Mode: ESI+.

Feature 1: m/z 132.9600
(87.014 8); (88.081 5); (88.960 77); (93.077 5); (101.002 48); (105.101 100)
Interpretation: Likely inorganic or metal-containing ion. A better scan would help confirm this. Retention time: 659 s.

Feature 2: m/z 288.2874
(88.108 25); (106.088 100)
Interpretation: Best ion formula, uncertain: C17H38NO2+. Much of the strong signal is not assigned to this ion. Retention time: 659 s.

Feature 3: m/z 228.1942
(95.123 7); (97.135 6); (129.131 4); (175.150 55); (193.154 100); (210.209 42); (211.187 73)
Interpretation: Best ion formula, uncertain: C13H26NO2+. A better scan would help confirm this. Retention time: 665 s.

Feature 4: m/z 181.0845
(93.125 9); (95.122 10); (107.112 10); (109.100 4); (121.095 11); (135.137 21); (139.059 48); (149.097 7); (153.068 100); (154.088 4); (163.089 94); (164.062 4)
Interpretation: Best ion formula, uncertain: C10H13O3+. A better scan would help confirm this. Much of the strong signal is not assigned to this ion. Retention time: 669 s.

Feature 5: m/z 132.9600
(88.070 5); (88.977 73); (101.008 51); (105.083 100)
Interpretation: Likely inorganic or metal-containing ion. A better scan would help confirm this. Retention time: 663 s.

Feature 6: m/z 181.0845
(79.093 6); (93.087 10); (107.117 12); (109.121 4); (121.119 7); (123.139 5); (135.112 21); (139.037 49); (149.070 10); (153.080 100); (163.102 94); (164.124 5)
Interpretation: Best ion formula, uncertain: C10H13O3+. A better scan would help confirm this. Much of the strong signal is not assigned to this ion. Retention time: 670 s.

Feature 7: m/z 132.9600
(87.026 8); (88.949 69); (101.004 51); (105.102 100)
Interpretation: Likely inorganic or metal-containing ion. A better scan would help confirm this. Retention time: 656 s.

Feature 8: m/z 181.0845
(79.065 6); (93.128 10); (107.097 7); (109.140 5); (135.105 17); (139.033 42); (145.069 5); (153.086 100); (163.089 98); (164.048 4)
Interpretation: Best ion formula, uncertain: C10H13O3+. A better scan would help confirm this. Much of the strong signal is not assigned to this ion. Retention time: 667 s.

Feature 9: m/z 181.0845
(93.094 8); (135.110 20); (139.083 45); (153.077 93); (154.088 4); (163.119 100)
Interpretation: Best ion formula, uncertain: C10H13O3+. A better scan would help confirm this. Much of the strong signal is not assigned to this ion. Retention time: 667 s.

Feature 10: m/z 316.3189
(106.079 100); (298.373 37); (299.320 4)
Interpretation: Best ion formula, uncertain: C19H42NO2+. A better scan would help confirm this. Much of the strong signal is not assigned to this ion. Retention time: 670 s.

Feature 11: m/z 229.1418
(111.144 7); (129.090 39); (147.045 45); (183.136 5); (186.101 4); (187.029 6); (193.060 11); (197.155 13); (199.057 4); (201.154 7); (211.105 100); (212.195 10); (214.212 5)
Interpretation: Best ion formula, uncertain: C12H21O4+. A better scan would help confirm this. Much of the strong signal is not assigned to this ion. Retention time: 657 s.

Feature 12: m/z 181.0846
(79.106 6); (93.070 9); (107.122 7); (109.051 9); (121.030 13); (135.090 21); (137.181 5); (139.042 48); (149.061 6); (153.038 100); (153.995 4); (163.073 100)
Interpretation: Best ion formula, uncertain: C10H13O3+. A better scan would help confirm this. Much of the strong signal is not assigned to this ion. Retention time: 671 s.

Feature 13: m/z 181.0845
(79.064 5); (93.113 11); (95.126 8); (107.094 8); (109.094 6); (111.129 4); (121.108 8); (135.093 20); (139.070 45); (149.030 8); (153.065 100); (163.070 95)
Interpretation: Best ion formula, uncertain: C10H13O3+. A better scan would help confirm this. Much of the strong signal is not assigned to this ion. Retention time: 665 s.

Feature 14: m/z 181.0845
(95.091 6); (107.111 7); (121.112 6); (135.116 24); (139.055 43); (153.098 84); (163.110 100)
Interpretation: Best ion formula, uncertain: C10H13O3+. A better scan would help confirm this. Much of the strong signal is not assigned to this ion. Retention time: 666 s.

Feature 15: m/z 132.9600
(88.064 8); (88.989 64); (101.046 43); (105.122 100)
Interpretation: Likely inorganic or metal-containing ion. A better scan would help confirm this. Retention time: 662 s.

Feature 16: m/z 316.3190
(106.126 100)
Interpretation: Best ion formula, uncertain: C19H42NO2+. A better scan would help confirm this. Much of the strong signal is not assigned to this ion. Retention time: 671 s.

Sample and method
Source: Homo sapiens
Mass spectrometer: LTQ Orbitrap Velos (Thermo Scientific)
Material: maternal plasma
Data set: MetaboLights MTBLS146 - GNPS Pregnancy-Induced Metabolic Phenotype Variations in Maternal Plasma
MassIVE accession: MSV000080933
